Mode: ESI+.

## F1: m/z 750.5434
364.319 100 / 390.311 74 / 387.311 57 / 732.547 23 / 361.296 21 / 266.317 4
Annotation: Tentative composition C43H77NO7P+. This scan alone may not settle the call. tR 1230 s.

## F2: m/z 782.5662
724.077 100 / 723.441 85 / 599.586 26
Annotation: Composition C42H82NNaO8P+; not identified further. This scan alone may not settle the call. Much of the strong signal is not assigned to this ion. tR 1238 s.

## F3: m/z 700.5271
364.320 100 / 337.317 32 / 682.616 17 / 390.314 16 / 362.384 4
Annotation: Tentative composition C39H75NO7P+. This scan alone may not settle the call. (p = 0.72). tR 1240 s.
Annotated peaks: m/z 364.320 C23H42NO2+; m/z 390.314 C21H45NO3P+

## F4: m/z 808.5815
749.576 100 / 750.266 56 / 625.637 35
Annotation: Tentative composition C44H84NNaO8P+. Likely class: Glycerophospholipids. This scan alone may not settle the call. (p = 0.75). tR 1242 s.
Annotated peaks: m/z 749.576 C44H80NO6P+•

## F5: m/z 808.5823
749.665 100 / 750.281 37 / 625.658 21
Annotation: Tentative composition C44H84NNaO8P+. This scan alone may not settle the call. Much of the strong signal is not assigned to this ion. tR 1252 s.

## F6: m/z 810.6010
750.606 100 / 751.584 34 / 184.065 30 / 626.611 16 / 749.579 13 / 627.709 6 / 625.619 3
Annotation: Tentative composition C46H85NO8P+. This scan alone may not settle the call. tR 1257 s.

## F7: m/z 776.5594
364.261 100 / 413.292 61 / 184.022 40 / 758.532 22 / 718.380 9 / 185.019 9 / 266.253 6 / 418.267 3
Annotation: Tentative composition C45H79NO7P+. This scan alone may not settle the call. tR 1258 s.

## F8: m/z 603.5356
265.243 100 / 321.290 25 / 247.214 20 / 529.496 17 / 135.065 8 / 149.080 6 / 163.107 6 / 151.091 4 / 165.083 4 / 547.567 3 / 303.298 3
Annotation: Tentative composition C39H71O4+. This scan alone may not settle the call. Much of the strong signal is not assigned to this ion. tR 1265 s.

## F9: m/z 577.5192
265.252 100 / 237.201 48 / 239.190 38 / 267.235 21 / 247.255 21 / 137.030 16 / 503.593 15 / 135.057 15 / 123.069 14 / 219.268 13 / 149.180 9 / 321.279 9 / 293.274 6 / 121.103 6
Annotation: Tentative composition C37H69O4+. Much of the strong signal is not assigned to this ion. tR 1268 s.

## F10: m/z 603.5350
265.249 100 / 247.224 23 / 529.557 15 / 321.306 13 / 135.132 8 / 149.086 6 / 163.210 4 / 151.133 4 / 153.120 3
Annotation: Tentative composition C39H71O4+. Much of the strong signal is not assigned to this ion. tR 1273 s.

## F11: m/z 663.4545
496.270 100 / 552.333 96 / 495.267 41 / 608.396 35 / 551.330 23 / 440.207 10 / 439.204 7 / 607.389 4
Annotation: [M+H]+ of C42H63O4P, probably Tris(2,4-di-tert-butylphenyl)phosphate, CC(C)(C)c1ccc(OP(=O)(Oc2ccc(C(C)(C)C)cc2C(C)(C)C)Oc2ccc(C(C)(C)C)cc2C(C)(C)C)c(C(C)(C)C)c1. tR 1277 s.

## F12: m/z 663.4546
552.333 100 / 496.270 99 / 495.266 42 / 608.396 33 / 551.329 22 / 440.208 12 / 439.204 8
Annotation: [M+H]+ of C42H63O4P, probably Tris(2,4-di-tert-butylphenyl)phosphate, CC(C)(C)c1ccc(OP(=O)(Oc2ccc(C(C)(C)C)cc2C(C)(C)C)Oc2ccc(C(C)(C)C)cc2C(C)(C)C)c(C(C)(C)C)c1. tR 1287 s.

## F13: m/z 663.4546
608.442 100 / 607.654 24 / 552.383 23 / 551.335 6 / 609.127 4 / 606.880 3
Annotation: Composition C42H64O4P+; not identified further. This scan alone may not settle the call. Much of the strong signal is not assigned to this ion. tR 1287 s.

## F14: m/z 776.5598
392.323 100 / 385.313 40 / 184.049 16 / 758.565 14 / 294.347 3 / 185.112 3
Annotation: Tentative composition C45H79NO7P+. This scan alone may not settle the call. tR 1295 s.

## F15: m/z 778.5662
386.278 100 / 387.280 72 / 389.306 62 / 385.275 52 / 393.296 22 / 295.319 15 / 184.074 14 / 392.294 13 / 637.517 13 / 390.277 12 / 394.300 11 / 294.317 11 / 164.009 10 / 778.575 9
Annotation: Tentative composition C45H79NO7P+. The selected precursor is its M+2 isotope peak. (p = 0.67). tR 1298 s.

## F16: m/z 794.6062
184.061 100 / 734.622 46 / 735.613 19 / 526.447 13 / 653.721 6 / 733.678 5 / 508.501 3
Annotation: Tentative composition C46H85NO7P+. Likely class: Glycerophospholipids. (p = 0.82). tR 1299 s.
Annotated peaks: m/z 184.061 C8H10NO4+

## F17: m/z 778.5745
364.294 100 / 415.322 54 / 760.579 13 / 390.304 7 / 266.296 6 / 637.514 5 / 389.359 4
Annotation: Tentative composition C45H81NO7P+. tR 1307 s.

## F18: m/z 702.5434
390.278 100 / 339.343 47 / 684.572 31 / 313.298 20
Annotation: Ion C39H77NO7P+, likely [M+H]+ of C39H76NO7P; structure open. Likely class: Glycerophospholipids. (p = 0.75). tR 1308 s.
Annotated peaks: m/z 390.278 C20H41NO4P+

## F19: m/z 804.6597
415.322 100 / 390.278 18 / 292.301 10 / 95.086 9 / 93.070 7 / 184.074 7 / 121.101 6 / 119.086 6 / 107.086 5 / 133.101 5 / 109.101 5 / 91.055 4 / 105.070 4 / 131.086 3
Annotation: Low-mass fragments fit 121.101 C9H13+, 119.086 C9H11+, 95.086 C7H11+, 93.070 C7H9+. No confident formula. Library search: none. tR 1310 s.

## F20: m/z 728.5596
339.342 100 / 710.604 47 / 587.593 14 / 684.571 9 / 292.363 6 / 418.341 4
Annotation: Tentative composition C41H79NO7P+. This scan alone may not settle the call. Much of the strong signal is not assigned to this ion. tR 1314 s.

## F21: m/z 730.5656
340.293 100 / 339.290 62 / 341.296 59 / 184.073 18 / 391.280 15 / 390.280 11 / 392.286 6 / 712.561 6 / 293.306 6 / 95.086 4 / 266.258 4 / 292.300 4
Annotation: Tentative composition C41H79NO7P+. The selected precursor is its M+2 isotope peak. tR 1318 s.

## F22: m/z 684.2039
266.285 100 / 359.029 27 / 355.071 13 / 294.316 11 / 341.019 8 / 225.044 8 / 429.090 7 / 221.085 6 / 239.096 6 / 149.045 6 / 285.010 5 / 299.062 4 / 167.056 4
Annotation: Likely siloxane background ion. (p = 0.95). tR 1319 s.

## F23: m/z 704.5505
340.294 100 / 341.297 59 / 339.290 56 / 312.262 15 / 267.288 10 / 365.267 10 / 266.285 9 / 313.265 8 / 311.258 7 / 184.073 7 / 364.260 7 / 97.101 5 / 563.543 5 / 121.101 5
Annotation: Low-mass fragments fit 121.101 C9H13+, 97.101 C7H13+. No confident formula. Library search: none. tR 1319 s.

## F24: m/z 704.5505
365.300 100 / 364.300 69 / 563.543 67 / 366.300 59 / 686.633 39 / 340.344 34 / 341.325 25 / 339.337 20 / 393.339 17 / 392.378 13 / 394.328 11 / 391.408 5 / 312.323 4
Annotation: Tentative composition C39H77NO7P+. The selected precursor is its M+2 isotope peak. tR 1320 s.

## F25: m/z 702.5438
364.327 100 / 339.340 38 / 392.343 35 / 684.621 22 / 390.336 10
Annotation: Composition C39H77NO7P+; not identified further. Likely class: Glycerophospholipids. This scan alone may not settle the call. (p = 0.92). tR 1326 s.

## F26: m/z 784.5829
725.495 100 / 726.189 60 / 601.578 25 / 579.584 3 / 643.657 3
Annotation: Tentative composition C42H84NNaO8P+. This scan alone may not settle the call. tR 1327 s.

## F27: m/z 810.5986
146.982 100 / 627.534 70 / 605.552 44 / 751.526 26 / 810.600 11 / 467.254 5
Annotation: Tentative composition C44H86NNaO8P+. This scan alone may not settle the call. (p = 0.88). tR 1337 s.
Annotated peaks: m/z 146.982 C2H5NaO4P+; m/z 467.254 C23H41NaO6P+; m/z 605.552 C39H73O4+; m/z 751.526 C41H77NaO8P+; m/z 810.600 C44H86NNaO8P+ (precursor)

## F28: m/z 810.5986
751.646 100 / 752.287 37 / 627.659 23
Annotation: Tentative composition C44H86NNaO8P+. This scan alone may not settle the call. Much of the strong signal is not assigned to this ion. tR 1338 s.

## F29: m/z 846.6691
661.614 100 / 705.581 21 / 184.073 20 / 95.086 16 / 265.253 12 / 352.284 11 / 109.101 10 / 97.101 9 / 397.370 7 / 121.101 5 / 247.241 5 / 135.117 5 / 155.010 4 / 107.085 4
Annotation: Low-mass fragments fit 135.117 C10H15+, 121.101 C9H13+, 109.101 C8H13+, 97.101 C7H13+, 95.086 C7H11+. No confident formula. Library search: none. tR 1341 s.

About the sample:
Species: Homo sapiens
Mass spectrometer: LTQ Orbitrap Velos
Study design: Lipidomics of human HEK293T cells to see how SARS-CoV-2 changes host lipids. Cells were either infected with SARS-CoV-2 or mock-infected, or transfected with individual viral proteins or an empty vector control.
Material: cells
Strain: HEK293T
Time: 48 h
Data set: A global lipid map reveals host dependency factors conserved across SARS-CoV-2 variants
